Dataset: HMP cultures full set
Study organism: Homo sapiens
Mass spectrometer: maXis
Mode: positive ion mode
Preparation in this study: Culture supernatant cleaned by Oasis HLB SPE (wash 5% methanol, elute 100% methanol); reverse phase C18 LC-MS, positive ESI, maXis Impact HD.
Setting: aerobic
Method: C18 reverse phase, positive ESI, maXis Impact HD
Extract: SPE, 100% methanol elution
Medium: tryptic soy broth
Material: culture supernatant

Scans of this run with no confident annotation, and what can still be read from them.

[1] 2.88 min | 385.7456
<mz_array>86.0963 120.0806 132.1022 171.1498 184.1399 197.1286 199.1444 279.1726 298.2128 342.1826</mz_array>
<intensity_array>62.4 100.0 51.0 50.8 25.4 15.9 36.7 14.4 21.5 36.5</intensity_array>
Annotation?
By mass alone: 171.1498 C9H19N2O+, 86.0963 C5H12N+. Possible markers: 86.0963 (leucine or isoleucine immonium). No formula scored well. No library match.

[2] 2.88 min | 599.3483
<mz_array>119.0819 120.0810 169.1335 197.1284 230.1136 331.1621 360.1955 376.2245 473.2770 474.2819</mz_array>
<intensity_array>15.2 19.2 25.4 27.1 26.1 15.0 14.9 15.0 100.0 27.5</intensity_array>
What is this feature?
No formula scored well. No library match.

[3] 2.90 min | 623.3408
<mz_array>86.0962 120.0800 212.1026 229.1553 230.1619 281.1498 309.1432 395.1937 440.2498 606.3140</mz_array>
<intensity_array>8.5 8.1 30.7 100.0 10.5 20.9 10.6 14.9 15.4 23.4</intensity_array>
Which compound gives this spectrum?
Ion C29H47N6O9+, likely [M+H]+ of C29H46N6O9; structure open. Estimated probability 0.79.
Peaks:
86.0962 C5H12N+
212.1026 C9H14N3O3+
229.1553 C11H21N2O3+
395.1937 C18H27N4O6+
440.2498 C20H34N5O6+
606.3140 C29H44N5O9+

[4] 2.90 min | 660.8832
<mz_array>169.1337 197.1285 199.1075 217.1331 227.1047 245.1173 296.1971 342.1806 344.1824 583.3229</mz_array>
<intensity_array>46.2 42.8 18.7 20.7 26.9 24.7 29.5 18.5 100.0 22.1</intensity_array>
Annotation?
No formula scored well. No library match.

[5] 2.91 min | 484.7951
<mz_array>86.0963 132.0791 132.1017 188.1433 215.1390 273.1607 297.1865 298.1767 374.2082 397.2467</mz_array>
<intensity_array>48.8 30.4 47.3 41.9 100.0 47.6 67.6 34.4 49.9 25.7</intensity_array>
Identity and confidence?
By mass alone: 86.0963 C5H12N+. Possible markers: 86.0963 (leucine or isoleucine immonium). No formula scored well. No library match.

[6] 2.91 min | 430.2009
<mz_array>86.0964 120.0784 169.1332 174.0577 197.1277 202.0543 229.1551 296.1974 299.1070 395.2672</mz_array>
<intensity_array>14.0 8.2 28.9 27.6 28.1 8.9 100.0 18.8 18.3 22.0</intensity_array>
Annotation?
Ion C19H32N3O6S+, likely [M+H]+ of C19H31N3O6S; structure open. Class: Carboxylic acids and derivatives. This scan alone may not settle the call. Estimated probability 0.85.
Peaks:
86.0964 C5H12N+
169.1332 C9H17N2O+
174.0577 C7H12NO2S+
197.1277 C10H17N2O2+
202.0543 C8H12NO3S+
229.1551 C11H21N2O3+
299.1070 C13H19N2O4S+

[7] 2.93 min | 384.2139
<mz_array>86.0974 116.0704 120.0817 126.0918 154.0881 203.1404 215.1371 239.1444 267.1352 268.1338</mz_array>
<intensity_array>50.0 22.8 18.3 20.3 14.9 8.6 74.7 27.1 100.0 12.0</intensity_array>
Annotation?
Ion formula probably C18H30N3O6+. This scan alone may not settle the call. Estimated probability 0.81.
Peaks:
86.0974 C5H12N+
116.0704 C5H10NO2+
126.0918 C7H12NO+
215.1371 C10H19N2O3+
239.1444 C17H19O+
267.1352 C13H19N2O4+
268.1338 C17H18NO2+

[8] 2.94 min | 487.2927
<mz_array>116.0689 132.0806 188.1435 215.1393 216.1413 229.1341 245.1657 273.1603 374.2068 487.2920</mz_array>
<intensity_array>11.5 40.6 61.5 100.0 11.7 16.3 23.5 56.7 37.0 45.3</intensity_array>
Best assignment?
Ion C26H39N4O5+, likely [M+H]+ of C26H38N4O5; structure open. Estimated probability 0.76.
Peaks:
132.0806 C9H10N+
188.1435 C13H18N+
215.1393 C10H19N2O3+
229.1341 C14H17N2O+
245.1657 C15H21N2O+
273.1603 C16H21N2O2+
374.2068 C20H28N3O4+
487.2920 precursor

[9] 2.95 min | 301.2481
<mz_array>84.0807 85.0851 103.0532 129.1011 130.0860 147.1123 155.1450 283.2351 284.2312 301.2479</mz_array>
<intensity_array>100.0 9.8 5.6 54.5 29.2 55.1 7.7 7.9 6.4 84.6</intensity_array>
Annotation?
[M+H]+ of C16H32N2O3; best candidate, uncertain: Lys-C10:0, CCCCCCCCCC(=O)NC(CCCCN)C(=O)O. Class: Carboxylic acids and derivatives. Estimated probability 0.63.
Chance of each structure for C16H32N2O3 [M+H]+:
Lys-C10:0, CCCCCCCCCC(=O)NC(CCCCN)C(=O)O 63%
none of these 37%
Peaks:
84.0807 C5H10N+
103.0532 C8H7+
129.1011 C6H13N2O+
130.0860 C6H12NO2+
147.1123 C6H15N2O2+
301.2479 precursor

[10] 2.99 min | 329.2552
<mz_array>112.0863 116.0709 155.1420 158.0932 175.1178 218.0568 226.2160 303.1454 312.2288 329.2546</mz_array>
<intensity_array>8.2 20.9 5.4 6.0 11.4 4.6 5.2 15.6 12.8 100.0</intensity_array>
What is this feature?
Ion C16H33N4O3+, likely [M+H]+ of C16H32N4O3; structure open. Estimated probability 0.79.
Chance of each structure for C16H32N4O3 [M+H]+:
C10:0 N-Acyl Arginine, CCCCCCCCCC(=O)NC(CCCNC(=N)N)C(=O)O (in silico) 11%
none of these 89%
Peaks:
112.0863 C5H10N3+
116.0709 C5H10NO2+
155.1420 C10H19O+
175.1178 C6H15N4O2+
226.2160 C14H28NO+
312.2288 C16H30N3O3+
329.2546 precursor

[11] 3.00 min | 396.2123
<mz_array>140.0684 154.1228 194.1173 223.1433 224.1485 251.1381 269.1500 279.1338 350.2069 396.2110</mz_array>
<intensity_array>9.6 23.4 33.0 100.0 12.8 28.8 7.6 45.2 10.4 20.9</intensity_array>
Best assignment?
Ion C19H30N3O6+, likely [M+H]+ of C19H29N3O6; structure open. Estimated probability 0.75.
Peaks:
154.1228 C9H16NO+
194.1173 C11H16NO2+
223.1433 C12H19N2O2+
251.1381 C13H19N2O3+
269.1500 C13H21N2O4+
279.1338 C14H19N2O4+
350.2069 C18H28N3O4+
396.2110 precursor

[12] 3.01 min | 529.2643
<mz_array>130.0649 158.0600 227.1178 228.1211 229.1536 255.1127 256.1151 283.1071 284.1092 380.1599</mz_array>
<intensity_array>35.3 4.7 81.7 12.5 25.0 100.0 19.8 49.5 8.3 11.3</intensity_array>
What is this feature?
Ion formula probably C27H37N4O7+. This ion alone may not settle the call. Estimated probability 0.82.
Peaks:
130.0649 C9H8N+
158.0600 C10H8NO+
227.1178 C14H15N2O+
229.1536 C11H21N2O3+
255.1127 C15H15N2O2+
283.1071 C16H15N2O3+
380.1599 C21H22N3O4+

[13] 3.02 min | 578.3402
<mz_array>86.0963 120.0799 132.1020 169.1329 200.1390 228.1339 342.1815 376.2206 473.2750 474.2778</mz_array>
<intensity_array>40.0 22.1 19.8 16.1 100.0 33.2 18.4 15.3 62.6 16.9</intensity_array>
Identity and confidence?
By mass alone: 86.0963 C5H12N+. Possible markers: 86.0963 (leucine or isoleucine immonium). No formula scored well. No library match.

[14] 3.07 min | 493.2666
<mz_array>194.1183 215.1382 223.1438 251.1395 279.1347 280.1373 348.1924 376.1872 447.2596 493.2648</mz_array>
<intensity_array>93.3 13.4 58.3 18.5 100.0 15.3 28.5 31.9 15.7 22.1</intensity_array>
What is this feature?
Ion C24H37N4O7+, likely [M+H]+ of C24H36N4O7; structure open. Estimated probability 0.87.
Peaks:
194.1183 C11H16NO2+
215.1382 C10H19N2O3+
223.1438 C12H19N2O2+
251.1395 C13H19N2O3+
279.1347 C14H19N2O4+
376.1872 C19H26N3O5+
447.2596 C23H35N4O5+
493.2648 precursor

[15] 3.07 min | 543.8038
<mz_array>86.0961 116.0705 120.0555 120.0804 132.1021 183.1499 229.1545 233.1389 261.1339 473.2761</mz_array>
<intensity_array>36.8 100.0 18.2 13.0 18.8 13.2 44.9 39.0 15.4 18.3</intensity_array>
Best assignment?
By mass alone: 116.0705 C5H10NO2+, 86.0961 C5H12N+. Possible markers: 86.0961 (leucine or isoleucine immonium). No formula scored well. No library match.

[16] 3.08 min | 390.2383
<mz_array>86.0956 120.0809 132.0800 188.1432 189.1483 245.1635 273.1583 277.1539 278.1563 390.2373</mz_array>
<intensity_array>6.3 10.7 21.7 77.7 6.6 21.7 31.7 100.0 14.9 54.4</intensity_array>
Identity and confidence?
Ion formula probably C21H32N3O4+. Estimated probability 0.78.
Peaks:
86.0956 C5H12N+
132.0800 C9H10N+
188.1432 C13H18N+
245.1635 C15H21N2O+
273.1583 C16H21N2O2+
277.1539 C15H21N2O3+
390.2373 precursor

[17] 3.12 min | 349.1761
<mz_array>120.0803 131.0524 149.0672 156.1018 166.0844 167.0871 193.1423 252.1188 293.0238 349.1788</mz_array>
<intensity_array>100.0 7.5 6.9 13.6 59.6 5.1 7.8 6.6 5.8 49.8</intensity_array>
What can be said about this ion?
Ion formula probably C18H25N2O5+. Estimated probability 0.60.
Chance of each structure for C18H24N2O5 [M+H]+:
CC(C)CC(NC(=O)CC=O)C(=O)NC(Cc1ccccc1)C(=O)O 13%
none of these 87%
Peaks:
156.1018 C8H14NO2+
349.1788 precursor

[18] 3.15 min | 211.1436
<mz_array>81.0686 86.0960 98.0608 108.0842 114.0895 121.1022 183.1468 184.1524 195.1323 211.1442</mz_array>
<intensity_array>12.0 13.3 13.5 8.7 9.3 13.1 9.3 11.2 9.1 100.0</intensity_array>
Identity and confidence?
Tentatively Cyclo(proline-leucine), CC(C)CC1NC(=O)C2CCCN2C1=O or a related isomer (C11H18N2O2, [M+H]+).

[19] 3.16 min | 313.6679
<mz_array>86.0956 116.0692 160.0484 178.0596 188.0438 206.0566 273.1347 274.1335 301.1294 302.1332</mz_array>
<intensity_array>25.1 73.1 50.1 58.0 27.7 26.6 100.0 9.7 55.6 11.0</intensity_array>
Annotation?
By mass alone: 86.0956 C5H12N+. Possible markers: 86.0956 (leucine or isoleucine immonium). No formula scored well. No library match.

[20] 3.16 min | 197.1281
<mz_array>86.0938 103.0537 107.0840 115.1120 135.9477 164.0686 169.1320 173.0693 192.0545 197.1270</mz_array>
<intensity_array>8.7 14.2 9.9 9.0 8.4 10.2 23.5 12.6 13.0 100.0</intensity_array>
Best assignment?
Ion C10H17N2O2+, likely [M+H]+ of C10H16N2O2; structure open.

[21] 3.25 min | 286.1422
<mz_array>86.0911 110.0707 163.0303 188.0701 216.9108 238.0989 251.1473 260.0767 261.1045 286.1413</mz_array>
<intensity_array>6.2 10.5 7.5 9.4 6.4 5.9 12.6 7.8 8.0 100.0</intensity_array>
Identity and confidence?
Composition C15H21NNaO3+; not identified further. This ion alone may not settle the call.

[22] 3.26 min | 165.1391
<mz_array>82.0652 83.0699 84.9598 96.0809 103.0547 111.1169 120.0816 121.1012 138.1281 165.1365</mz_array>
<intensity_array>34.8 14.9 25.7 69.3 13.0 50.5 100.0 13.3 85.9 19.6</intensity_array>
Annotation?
Ion C10H17N2+, likely [M+H]+ of C10H16N2; structure open. Estimated probability 0.83.
Chance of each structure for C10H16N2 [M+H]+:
2-(2-azabicyclo[4.1.0]heptan-2-yl)-2-methylpropanenitrile, CC(C)(C#N)N1CCCC2CC21 13%
2-(dimethylamino)-2-prop-2-enylpent-4-enenitrile, C=CCC(C#N)(CC=C)N(C)C 10%
2-(5-ethyl-3,6-dihydro-2H-pyridin-1-yl)propanenitrile, CCC1=CCCN(C(C)C#N)C1 3%
none of these 74%
Peaks:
82.0652 C5H8N+
96.0809 C6H10N+
111.1169 C8H15+
121.1012 C9H13+
138.1281 C9H16N+
165.1365 precursor

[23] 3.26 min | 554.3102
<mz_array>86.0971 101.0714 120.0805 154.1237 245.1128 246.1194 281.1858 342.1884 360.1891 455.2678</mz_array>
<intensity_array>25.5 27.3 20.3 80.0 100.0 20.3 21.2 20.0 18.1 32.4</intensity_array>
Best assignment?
By mass alone: 101.0714 C4H9N2O+, 86.0971 C5H12N+. Possible markers: 86.0971 (leucine or isoleucine immonium). No formula scored well. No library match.

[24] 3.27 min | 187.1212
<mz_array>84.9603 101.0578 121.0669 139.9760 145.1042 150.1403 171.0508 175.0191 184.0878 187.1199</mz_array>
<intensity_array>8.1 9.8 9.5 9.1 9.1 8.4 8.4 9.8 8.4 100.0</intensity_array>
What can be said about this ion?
Ion formula probably C10H16N2Na+. This ion alone may not settle the call.

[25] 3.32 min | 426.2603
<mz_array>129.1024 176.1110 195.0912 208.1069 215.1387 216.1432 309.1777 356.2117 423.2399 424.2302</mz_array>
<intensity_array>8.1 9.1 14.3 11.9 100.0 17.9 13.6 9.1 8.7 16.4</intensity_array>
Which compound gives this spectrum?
Ion C21H36N3O6+, likely [M+H]+ of C21H35N3O6; structure open. This scan alone may not settle the call. Estimated probability 0.71.
Peaks:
129.1024 C6H13N2O+
195.0912 C13H11N2+
208.1069 C10H14N3O2+
215.1387 C10H19N2O3+

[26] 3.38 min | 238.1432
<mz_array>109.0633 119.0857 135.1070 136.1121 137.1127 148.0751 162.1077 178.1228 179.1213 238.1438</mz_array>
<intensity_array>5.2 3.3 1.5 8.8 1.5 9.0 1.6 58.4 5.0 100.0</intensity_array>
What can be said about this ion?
Ion C13H20NO3+, likely [M+H]+ of C13H19NO3; structure open. Estimated probability 0.84.
Peaks:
109.0633 C7H9O+
119.0857 C9H11+
136.1121 C9H14N+
148.0751 C9H10NO+
178.1228 C11H16NO+
238.1438 precursor

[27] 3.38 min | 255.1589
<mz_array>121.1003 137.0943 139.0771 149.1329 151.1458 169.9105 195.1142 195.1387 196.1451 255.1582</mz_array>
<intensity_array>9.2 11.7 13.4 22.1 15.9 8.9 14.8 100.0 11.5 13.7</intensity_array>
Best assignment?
Ion formula probably C14H23O4+. Estimated probability 0.83.
Peaks:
121.1003 C9H13+
149.1329 C11H17+
195.1387 C12H19O2+
255.1582 precursor

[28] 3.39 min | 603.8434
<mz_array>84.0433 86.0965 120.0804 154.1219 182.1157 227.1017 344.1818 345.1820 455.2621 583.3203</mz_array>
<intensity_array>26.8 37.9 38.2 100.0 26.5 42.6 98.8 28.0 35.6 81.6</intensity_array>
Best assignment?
By mass alone: 86.0965 C5H12N+. Possible markers: 86.0965 (leucine or isoleucine immonium). No formula scored well. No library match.

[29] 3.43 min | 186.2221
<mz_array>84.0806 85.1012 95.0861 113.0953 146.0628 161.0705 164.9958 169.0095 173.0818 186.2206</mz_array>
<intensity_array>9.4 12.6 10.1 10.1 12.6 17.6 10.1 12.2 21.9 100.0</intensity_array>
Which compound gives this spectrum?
Composition C12H28N+; not identified further. This scan alone may not settle the call.

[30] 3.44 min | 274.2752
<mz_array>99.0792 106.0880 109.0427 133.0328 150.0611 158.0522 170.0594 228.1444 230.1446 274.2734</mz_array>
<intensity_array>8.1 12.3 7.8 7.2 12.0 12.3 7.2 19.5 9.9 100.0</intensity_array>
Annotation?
Ion formula probably C16H36NO2+. This scan alone may not settle the call.

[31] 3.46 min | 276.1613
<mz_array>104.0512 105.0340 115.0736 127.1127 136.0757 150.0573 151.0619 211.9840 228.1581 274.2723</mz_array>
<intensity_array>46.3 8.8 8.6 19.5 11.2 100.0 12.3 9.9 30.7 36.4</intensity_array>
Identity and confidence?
[M+H]+ of C13H25NO3S, probably Met-C8:0, CCCCCCCC(=O)NC(CCSC)C(=O)O. Class: Carboxylic acids and derivatives. Estimated probability 0.72.
Chance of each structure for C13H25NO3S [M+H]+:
Met-C8:0, CCCCCCCC(=O)NC(CCSC)C(=O)O 72%
none of these 28%
Peaks:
105.0340 C7H5O+
127.1127 C8H15O+ from *C(=O)CCCCCCC
136.0757 C8H10NO+
150.0573 C5H12NO2S+ from *NC(CCSC)C(=O)O
228.1581 C12H22NO3+

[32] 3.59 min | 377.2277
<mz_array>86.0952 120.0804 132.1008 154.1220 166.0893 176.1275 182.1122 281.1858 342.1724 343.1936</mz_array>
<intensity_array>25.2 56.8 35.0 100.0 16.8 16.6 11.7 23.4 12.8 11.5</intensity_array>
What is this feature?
By mass alone: 86.0952 C5H12N+. Possible markers: 86.0952 (leucine or isoleucine immonium). No formula scored well. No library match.

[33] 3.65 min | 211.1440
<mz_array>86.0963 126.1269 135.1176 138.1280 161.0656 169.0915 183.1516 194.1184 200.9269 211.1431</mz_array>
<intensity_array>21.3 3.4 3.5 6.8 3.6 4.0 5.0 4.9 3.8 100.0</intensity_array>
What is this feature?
Ion C11H19N2O2+, likely [M+H]+ of C11H18N2O2; structure open.

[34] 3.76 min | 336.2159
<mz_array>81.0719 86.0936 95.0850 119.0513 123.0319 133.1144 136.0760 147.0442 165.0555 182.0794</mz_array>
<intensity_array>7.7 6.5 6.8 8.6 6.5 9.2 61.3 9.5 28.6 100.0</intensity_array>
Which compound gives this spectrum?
[M+H]+ of C19H29NO4; probably C10:0 N-Acyl Tyrosine, CCCCCCCCCC(=O)NC(Cc1ccc(O)cc1)C(=O)O or a near isomer. Class: Carboxylic acids and derivatives. Estimated probability 0.75.
Chance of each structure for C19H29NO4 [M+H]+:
C10:0 N-Acyl Tyrosine, CCCCCCCCCC(=O)NC(Cc1ccc(O)cc1)C(=O)O 34%
none of these 66%
Peaks:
95.0850 C7H11+
136.0760 C8H10NO+
147.0442 C9H7O2+
165.0555 C9H9O3+
182.0794 C9H12NO3+
